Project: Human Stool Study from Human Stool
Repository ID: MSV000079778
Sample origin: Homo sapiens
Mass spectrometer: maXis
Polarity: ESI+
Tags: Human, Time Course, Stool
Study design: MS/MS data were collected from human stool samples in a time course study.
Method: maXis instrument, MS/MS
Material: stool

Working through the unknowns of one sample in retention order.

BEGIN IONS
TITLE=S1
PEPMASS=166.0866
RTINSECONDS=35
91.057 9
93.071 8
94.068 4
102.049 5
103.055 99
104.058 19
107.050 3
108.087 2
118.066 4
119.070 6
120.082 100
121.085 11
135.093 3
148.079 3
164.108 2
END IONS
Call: [M+H]+ of C9H11NO2; a weak lead is Phenylalanine, NC(Cc1ccccc1)C(=O)O or something close to it. A better scan would help confirm this.
Assigned peaks: 93.071 C7H9+ loss of C2H3NO2 | 103.055 C8H7+ loss of CH5NO2 | 118.066 C8H8N+ loss of CH4O2 | 120.082 C8H10N+ loss of CH2O2
Chance of each structure for C9H11NO2 [M+H]+: Phenylalanine, NC(Cc1ccccc1)C(=O)O, p=0.29 | other, p=0.71

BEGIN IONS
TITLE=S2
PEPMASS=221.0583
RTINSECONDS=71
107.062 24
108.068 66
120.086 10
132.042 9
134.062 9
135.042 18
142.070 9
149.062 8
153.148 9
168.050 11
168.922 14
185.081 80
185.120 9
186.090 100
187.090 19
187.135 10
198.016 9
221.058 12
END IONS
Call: Tentative composition C10H10ClN4+.
Assigned peaks: 107.062 C6H7N2+ | 185.081 C10H9N4+ loss of HCl | 221.058 precursor

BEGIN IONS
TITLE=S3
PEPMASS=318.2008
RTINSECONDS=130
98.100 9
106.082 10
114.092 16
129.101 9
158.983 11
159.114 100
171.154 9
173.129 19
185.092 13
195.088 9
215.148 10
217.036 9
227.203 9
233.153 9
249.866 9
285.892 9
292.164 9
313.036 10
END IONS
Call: C14H28N3O5+; most likely C14H27N3O5 as [M+H]+. No structure assigned. A better scan would help confirm this.
Assigned peaks: 114.092 C6H12NO+ | 159.114 C7H15N2O2+ | 173.129 C8H17N2O2+ | 185.092 C8H13N2O3+
Chance of each structure for C14H27N3O5 [M+H]+: Ser-Val-Leu, CC(C)CC(NC(=O)C(NC(=O)C(N)CO)C(C)C)C(=O)O, p=0.04 | Ser-Val-Ile, CCC(C)C(NC(=O)C(NC(=O)C(N)CO)C(C)C)C(=O)O, p=0.03 | Val-Ser-Ile, CCC(C)C(NC(=O)C(CO)NC(=O)C(N)C(C)C)C(=O)O, p=0.03 | other, p=0.90

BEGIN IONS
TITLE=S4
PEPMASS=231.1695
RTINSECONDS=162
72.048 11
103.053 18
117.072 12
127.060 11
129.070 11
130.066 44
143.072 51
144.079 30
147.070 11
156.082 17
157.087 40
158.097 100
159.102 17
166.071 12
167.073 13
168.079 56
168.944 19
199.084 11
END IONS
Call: Tentative composition C11H23N2O3+. This spectrum alone may not be enough to confirm it. Some main peaks are unassigned, so the spectrum may be mixed.

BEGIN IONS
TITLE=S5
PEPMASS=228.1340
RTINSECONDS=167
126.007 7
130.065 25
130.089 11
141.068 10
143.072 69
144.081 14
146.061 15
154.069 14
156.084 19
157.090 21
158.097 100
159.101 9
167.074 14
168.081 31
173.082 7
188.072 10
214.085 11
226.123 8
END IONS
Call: Unassigned.

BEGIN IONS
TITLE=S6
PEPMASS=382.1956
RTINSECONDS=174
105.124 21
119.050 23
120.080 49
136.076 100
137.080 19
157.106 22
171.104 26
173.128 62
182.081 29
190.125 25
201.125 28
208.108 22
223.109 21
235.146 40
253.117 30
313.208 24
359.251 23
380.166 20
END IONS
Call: C18H28N3O6+; most likely C18H27N3O6 as [M+H]+. No structure assigned. A better scan would help confirm this.
Assigned peaks: 119.050 C8H7O+ | 120.080 C8H10N+ | 136.076 C8H10NO+ | 173.128 C8H17N2O2+ | 182.081 C9H12NO3+ | 201.125 C9H17N2O3+ | 208.108 C10H14N3O2+ | 223.109 C11H15N2O3+ | 235.146 C13H19N2O2+ | 253.117 C12H17N2O4+
Chance of each structure for C18H27N3O6 [M+H]+: Ser-Tyr-Leu, CC(C)CC(NC(=O)C(Cc1ccc(O)cc1)NC(=O)C(N)CO)C(=O)O, p=0.06 | Ser-Tyr-Ile, CCC(C)C(NC(=O)C(Cc1ccc(O)cc1)NC(=O)C(N)CO)C(=O)O, p=0.05 | other, p=0.89

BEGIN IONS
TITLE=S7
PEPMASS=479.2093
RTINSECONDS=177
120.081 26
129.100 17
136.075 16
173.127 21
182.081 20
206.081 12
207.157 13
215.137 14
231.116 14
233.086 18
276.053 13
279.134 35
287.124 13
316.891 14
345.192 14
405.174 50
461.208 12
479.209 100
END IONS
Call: Low-mass fragments fit 120.081 C8H10N+. Possible markers: 120.081 (phenylalanine immonium).

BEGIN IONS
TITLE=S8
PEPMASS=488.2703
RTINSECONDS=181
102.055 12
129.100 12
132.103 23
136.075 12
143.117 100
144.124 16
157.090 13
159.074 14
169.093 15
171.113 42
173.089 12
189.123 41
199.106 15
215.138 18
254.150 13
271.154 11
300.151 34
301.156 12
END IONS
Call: Low-mass fragments fit 132.103 C6H14NO2+, 102.055 C4H8NO2+.

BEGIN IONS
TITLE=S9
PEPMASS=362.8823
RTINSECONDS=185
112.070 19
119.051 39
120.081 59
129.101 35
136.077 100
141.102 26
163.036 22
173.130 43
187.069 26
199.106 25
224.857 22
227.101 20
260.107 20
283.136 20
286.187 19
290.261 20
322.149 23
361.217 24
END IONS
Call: Low-mass fragments fit 136.077 C8H10NO+, 120.081 C8H10N+. Possible markers: 136.077 (tyrosine immonium), 120.081 (phenylalanine immonium).

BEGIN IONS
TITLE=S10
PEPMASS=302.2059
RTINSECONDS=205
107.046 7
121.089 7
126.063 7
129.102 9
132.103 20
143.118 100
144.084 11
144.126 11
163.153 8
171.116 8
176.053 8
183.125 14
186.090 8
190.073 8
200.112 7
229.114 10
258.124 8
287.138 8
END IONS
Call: Tentative composition C14H28N3O4+.
Assigned peaks: 107.046 C2H7N2O3+ | 129.102 C6H13N2O+ | 132.103 C6H14NO2+ | 143.118 C7H15N2O+ | 171.116 C13H15+
Chance of each structure for C14H27N3O4 [M+H]+: Gly-Ile-Ile, CCC(C)C(NC(=O)C(NC(=O)CN)C(C)CC)C(=O)O, p=0.17 | Gly-Leu-Ile, CCC(C)C(NC(=O)C(CC(C)C)NC(=O)CN)C(=O)O, p=0.10 | Gly-Ile-Leu, CCC(C)C(NC(=O)CN)C(=O)NC(CC(C)C)C(=O)O, p=0.07 | Ala-Val-Ile, CCC(C)C(NC(=O)C(NC(=O)C(C)N)C(C)C)C(=O)O, p=0.04 | other, p=0.62

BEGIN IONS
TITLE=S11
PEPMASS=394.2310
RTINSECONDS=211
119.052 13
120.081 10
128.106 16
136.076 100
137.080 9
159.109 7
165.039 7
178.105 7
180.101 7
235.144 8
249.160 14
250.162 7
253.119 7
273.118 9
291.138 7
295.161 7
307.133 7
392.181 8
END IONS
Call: Tentative composition C20H32N3O5+.
Assigned peaks: 120.081 C8H10N+ | 128.106 C7H14NO+ | 136.076 C8H10NO+ | 180.101 C10H14NO2+ | 235.144 C13H19N2O2+ | 249.160 C14H21N2O2+ | 253.119 C12H17N2O4+
Chance of each structure for C20H31N3O5 [M+H]+: Tyr-Leu-Val, CC(C)CC(NC(=O)C(N)Cc1ccc(O)cc1)C(=O)NC(C(=O)O)C(C)C, p=0.20 | Tyr-Val-Leu, CC(C)CC(NC(=O)C(NC(=O)C(N)Cc1ccc(O)cc1)C(C)C)C(=O)O, p=0.15 | Tyr-Val-Ile, CCC(C)C(NC(=O)C(NC(=O)C(N)Cc1ccc(O)cc1)C(C)C)C(=O)O, p=0.07 | Val-Tyr-Ile, CCC(C)C(NC(=O)C(Cc1ccc(O)cc1)NC(=O)C(N)C(C)C)C(=O)O, p=0.04 | Tyr-Ile-Val, CCC(C)C(NC(=O)C(N)Cc1ccc(O)cc1)C(=O)NC(C(=O)O)C(C)C, p=0.04 | other, p=0.50

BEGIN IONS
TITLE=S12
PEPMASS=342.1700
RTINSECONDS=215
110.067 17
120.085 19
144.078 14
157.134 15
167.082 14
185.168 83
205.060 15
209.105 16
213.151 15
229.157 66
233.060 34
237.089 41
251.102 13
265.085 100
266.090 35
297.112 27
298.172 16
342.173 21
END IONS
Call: Ion formula C20H24NO4+; adduct and structure open. Some main peaks are unassigned, so the spectrum may be mixed.

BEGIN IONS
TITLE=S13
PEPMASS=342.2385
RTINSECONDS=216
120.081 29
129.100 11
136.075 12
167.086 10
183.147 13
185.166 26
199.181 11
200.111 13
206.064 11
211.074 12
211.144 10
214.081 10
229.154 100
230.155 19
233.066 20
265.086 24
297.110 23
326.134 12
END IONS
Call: C17H32N3O4+; most likely C17H31N3O4 as [M+H]+. No structure assigned. A better scan would help confirm this.
Assigned peaks: 120.081 C8H10N+ | 136.075 C8H10NO+ | 167.086 C13H11+ | 185.166 C10H21N2O+ | 199.181 C11H23N2O+ | 211.144 C11H19N2O2+ | 214.081 C8H12N3O4+ | 229.154 C11H21N2O3+
Chance of each structure for C17H31N3O4 [M+H]+: diprotin A, CCC(C)C(N)C(=O)N1CCCC1C(=O)NC(C(=O)O)C(C)CC, p=0.12 | Leu-Pro-Leu, CC(C)CC(N)C(=O)N1CCCC1C(=O)NC(CC(C)C)C(=O)O, p=0.05 | Leu-Pro-Ile, CCC(C)C(NC(=O)C1CCCN1C(=O)C(N)CC(C)C)C(=O)O, p=0.04 | other, p=0.79

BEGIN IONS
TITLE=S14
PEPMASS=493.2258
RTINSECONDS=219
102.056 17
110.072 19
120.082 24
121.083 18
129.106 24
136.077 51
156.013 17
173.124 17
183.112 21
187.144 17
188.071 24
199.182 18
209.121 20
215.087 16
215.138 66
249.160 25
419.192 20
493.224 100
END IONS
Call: Low-mass fragments fit 120.082 C8H10N+, 102.056 C4H8NO2+. Possible markers: 120.082 (phenylalanine immonium).

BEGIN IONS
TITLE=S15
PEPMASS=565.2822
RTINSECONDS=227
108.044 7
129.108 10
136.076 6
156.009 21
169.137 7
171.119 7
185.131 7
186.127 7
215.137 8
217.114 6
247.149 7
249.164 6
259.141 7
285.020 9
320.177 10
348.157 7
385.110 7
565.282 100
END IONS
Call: Ion formula C24H46NaO13+; adduct and structure open. This ion alone may not settle the call.

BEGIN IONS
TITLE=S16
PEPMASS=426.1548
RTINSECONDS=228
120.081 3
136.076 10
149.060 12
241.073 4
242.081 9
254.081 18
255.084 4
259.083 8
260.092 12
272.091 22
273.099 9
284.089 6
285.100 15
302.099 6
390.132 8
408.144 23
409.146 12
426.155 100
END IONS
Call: Tentative composition C23H24NO7+.
Assigned peaks: 120.081 C8H10N+ | 136.076 C8H10NO+ | 149.060 C9H9O2+ | 241.073 C11H13O6+ | 242.081 C14H12NO3+ | 254.081 C15H12NO3+ | 259.083 C11H15O7+ | 260.092 C14H14NO4+ | 272.091 C15H14NO4+ | 273.099 C12H17O7+ | 390.132 C23H20NO5+ loss of 2 H2O | 408.144 C23H22NO6+ loss of H2O | 426.155 precursor

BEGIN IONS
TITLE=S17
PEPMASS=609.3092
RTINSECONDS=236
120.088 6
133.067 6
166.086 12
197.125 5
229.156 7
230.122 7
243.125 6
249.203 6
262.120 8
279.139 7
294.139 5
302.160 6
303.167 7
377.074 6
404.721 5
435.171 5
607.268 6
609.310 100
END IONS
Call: Ion formula C26H50NaO14+; adduct and structure open. This ion alone may not settle the call.

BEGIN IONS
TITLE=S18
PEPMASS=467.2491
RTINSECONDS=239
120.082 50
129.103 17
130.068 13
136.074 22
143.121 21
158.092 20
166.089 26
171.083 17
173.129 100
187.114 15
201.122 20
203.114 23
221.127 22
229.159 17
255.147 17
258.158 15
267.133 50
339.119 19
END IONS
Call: Tentative composition C22H35N4O7+.
Assigned peaks: 120.082 C8H10N+ | 129.103 C6H13N2O+ | 158.092 C6H12N3O2+ | 173.129 C8H17N2O2+ | 203.114 C7H15N4O3+ | 221.127 C12H17N2O2+ | 229.159 C16H21O+ | 267.133 C13H19N2O4+ | 339.119 C15H19N2O7+

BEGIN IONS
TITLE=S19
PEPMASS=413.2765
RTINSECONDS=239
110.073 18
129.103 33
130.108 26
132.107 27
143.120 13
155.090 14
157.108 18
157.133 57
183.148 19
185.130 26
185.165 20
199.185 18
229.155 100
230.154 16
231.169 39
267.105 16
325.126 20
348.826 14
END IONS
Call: Tentative composition C20H37N4O5+. A better scan would help confirm this.

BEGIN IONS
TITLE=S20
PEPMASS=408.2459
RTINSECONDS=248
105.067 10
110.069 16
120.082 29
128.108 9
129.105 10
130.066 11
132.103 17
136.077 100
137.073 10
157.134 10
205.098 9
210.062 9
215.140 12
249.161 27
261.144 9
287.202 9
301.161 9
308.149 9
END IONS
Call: C21H34N3O5+; most likely C21H33N3O5 as [M+H]+. No structure assigned. A better scan would help confirm this.
Assigned peaks: 105.067 C3H9N2O2+ | 120.082 C8H10N+ | 128.108 C7H14NO+ | 130.066 C9H8N+ | 136.077 C8H10NO+ | 157.134 C8H17N2O+ | 205.098 C11H13N2O2+ | 215.140 C10H19N2O3+ | 249.161 C14H21N2O2+ | 261.144 C11H21N2O5+ | 287.202 C19H27O2+ | 308.149 C16H22NO5+
Chance of each structure for C21H33N3O5 [M+H]+: Tyr-Leu-Leu, CC(C)CC(NC(=O)C(CC(C)C)NC(=O)C(N)Cc1ccc(O)cc1)C(=O)O, p=0.18 | Neurotensin 11-13, CCC(C)C(NC(=O)C(N)Cc1ccc(O)cc1)C(=O)NC(CC(C)C)C(=O)O, p=0.07 | Tyr-Ile-Ile, CCC(C)C(NC(=O)C(NC(=O)C(N)Cc1ccc(O)cc1)C(C)CC)C(=O)O, p=0.04 | CC(C)CC(NC(=O)C(NC(=O)C(N)Cc1ccc(O)cc1)C(C)(C)C)C(=O)O, p=0.03 | Leu-Tyr-Ile, CCC(C)C(NC(=O)C(Cc1ccc(O)cc1)NC(=O)C(N)CC(C)C)C(=O)O, p=0.03 | other, p=0.65

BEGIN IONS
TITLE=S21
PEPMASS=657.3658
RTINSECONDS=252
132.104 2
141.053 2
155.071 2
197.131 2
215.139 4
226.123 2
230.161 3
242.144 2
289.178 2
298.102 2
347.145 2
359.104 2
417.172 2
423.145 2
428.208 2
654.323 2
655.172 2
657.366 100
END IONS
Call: Tentative composition C30H57O15+. This ion alone may not settle the call.

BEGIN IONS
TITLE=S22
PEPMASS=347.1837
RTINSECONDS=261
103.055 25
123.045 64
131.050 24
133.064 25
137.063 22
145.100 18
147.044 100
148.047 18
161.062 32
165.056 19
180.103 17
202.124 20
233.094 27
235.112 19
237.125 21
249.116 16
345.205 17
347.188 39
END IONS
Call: Tentative composition C20H27O5+.

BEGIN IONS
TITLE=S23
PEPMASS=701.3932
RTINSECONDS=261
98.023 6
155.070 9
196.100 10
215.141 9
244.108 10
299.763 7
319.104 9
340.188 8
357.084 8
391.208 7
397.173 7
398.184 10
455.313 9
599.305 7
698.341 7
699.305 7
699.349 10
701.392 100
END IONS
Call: Tentative composition C30H62NaO16+. This ion alone may not settle the call.

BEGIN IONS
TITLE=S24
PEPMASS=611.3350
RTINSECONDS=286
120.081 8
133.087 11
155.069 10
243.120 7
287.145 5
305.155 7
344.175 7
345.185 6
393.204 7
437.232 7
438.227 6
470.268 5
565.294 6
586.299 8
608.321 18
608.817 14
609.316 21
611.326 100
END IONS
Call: Losses from the precursor: C2H6O to 565.294. Low-mass fragments fit 120.081 C8H10N+. Possible markers: 120.081 (phenylalanine immonium).

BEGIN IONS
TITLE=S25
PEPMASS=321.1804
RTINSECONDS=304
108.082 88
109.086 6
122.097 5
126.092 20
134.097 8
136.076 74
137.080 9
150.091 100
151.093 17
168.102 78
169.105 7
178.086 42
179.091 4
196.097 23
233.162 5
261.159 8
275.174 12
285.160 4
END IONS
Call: C17H25N2O4+; most likely C17H24N2O4 as [M+H]+. No structure assigned.
Assigned peaks: 108.082 C7H10N+ | 122.097 C8H12N+ | 126.092 C7H12NO+ | 134.097 C9H12N+ | 136.076 C8H10NO+ | 150.091 C9H12NO+ | 168.102 C9H14NO2+ | 178.086 C10H12NO2+ | 196.097 C10H14NO3+ | 261.159 C15H21N2O2+ loss of C2H4O2 | 275.174 C16H23N2O2+ loss of CH2O2 | 285.160 C17H21N2O2+ loss of 2 H2O
